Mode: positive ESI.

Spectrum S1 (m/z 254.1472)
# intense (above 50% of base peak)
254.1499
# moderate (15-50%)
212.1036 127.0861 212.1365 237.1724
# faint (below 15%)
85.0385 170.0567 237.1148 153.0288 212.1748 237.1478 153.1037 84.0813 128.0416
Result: Neutral losses: C2H2O to 212.1365. Small ions: 84.0813 C5H10N+. Elutes at 941 s.

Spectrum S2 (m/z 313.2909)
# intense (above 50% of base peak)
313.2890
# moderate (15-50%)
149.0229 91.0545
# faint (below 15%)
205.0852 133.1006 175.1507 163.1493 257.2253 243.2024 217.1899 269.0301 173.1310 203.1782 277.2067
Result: Small ions: 91.0545 C7H7+. Elutes at 644 s.

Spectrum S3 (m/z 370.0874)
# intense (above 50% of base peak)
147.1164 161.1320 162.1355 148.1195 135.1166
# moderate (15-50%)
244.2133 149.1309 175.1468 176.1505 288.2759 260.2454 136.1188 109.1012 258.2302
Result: Small ions: 161.1320 C12H17+, 147.1164 C11H15+, 135.1166 C10H15+, 109.1012 C8H13+. Elutes at 659 s.

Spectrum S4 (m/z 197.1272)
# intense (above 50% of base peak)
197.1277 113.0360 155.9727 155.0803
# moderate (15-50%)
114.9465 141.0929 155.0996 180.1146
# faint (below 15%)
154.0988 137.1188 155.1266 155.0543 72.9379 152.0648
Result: Neutral losses: C3H6 to 155.0803. Elutes at 669 s.

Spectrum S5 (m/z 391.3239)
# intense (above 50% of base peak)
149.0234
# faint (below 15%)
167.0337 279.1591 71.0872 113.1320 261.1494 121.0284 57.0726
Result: C25H43O3+; most likely C25H42O3 as [M+H]+. No structure assigned. Elutes at 948 s.

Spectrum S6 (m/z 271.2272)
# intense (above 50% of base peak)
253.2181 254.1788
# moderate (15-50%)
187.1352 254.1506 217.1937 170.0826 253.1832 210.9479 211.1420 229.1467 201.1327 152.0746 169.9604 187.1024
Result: Ion formula probably C16H31O3+. Elutes at 1083 s.

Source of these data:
Species: Homo sapiens
Study design: Obese subfertile women underwent a very low energy diet with liquid meal replacement or standard dietary counseling and education. Plasma was profiled before and after the intervention to assess metabolic effects of weight reduction.
Material: plasma
Dataset: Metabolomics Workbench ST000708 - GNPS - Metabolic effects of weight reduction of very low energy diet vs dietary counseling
